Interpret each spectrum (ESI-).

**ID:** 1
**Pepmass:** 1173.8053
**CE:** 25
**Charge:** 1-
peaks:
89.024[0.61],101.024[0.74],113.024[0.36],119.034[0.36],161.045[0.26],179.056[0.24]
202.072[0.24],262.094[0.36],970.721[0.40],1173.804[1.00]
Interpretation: Likely formula C62H114N2O18 ([M-H]-, ion C62H113N2O18-). Confidence 0.92. RT 750 s.
Possible structures for C62H114N2O18 [M-H]- (probability): GA2 d18:1/24:1, CCCCCCCCC=CCCCCCCCCCCCCCC(=O)NC(COC1OC(CO)C(OC2OC(CO)C(OC3OC(CO)C(O)C(O)C3NC(C)=O)C(O)C2O)C(O)C1O)C(O)C=CCCCCCCCCCCCCC 10%; not listed 90%
Peaks: 101.024: C4H5O3-; 179.056: C6H11O6-; 202.072: C8H12NO5-; 262.094: C10H16NO7-; 970.721: C54H100NO13-; 1173.804: C62H113N2O18- (precursor)

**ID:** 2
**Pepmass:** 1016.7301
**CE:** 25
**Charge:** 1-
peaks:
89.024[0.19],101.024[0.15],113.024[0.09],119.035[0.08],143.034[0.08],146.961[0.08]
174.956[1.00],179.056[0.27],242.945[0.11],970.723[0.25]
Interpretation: Best ion formula, uncertain: C55H102NO15-. Some main peaks are unassigned, so the spectrum may be mixed. RT 750 s.

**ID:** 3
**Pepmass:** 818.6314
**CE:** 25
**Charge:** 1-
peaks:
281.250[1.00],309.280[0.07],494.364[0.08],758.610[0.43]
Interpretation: A weak lead: PC O-36:1, C44H88NO7P, [M+HCOO]-. Confidence 0.61. RT 750 s.
Peaks: 281.250: C18H33O2-; 309.280: C20H37O2-; 494.364: C25H53NO6P-; 758.610: C43H85NO7P- (C2H4O2 lost)

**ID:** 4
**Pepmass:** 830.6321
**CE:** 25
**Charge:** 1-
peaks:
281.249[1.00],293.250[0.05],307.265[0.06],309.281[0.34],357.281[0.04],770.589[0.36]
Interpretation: Best ion formula, uncertain: C46H89NO9P-. Class: Glycerophospholipids. Another ion of the same compound would help confirm this. Confidence 0.88. The spectrum may be mixed. RT 750 s.
Peaks: 281.249: C18H33O2-; 293.250: C19H33O2-; 307.265: C20H35O2-; 309.281: C20H37O2-; 357.281: C24H37O2-

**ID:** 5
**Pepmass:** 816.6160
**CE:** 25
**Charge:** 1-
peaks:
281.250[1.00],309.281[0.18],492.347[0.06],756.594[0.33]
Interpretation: A weak lead: PC O-36:2, C44H86NO7P, [M+HCOO]-. Confidence 0.51. RT 751 s.
Peaks: 281.250: C18H33O2-; 309.281: C20H37O2-; 492.347: C25H51NO6P-; 756.594: C43H83NO7P- (C2H4O2 lost)

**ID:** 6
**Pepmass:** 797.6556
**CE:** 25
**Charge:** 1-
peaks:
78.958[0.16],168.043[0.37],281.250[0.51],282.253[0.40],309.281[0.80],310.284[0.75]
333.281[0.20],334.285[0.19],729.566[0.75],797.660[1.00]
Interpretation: A weak lead: SM 41:2;O2, C46H91N2O6P, [M-H]-. The spectrum may be mixed. RT 752 s.

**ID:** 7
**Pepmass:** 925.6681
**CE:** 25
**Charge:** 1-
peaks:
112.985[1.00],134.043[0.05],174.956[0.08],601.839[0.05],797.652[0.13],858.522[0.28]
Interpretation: Best ion formula, uncertain: C49H95N2NaO10P-. Another ion of the same compound would help confirm this. RT 752 s.

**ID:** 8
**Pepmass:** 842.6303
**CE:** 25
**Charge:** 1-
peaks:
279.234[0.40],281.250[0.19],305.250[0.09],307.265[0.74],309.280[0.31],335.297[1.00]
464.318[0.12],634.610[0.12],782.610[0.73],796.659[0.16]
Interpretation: A weak lead: PC O-38:3, C46H88NO7P, [M+HCOO]-. Confidence 0.50. RT 752 s.
Peaks: 279.234: C18H31O2-; 281.250: C18H33O2-; 305.250: C20H33O2-; 307.265: C20H35O2-; 309.280: C20H37O2-; 335.297: C22H39O2-; 782.610: C45H85NO7P- (C2H4O2 lost)

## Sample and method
Organism: Homo sapiens
Mass spectrometer: ABI Sciex 6600 TripleTOF
Study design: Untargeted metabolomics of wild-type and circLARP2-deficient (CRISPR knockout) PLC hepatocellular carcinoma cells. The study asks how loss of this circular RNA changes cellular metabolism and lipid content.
Material: Cultured cells
Strain: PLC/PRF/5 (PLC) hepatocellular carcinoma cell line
Genotype: circLARP2 knockout
Run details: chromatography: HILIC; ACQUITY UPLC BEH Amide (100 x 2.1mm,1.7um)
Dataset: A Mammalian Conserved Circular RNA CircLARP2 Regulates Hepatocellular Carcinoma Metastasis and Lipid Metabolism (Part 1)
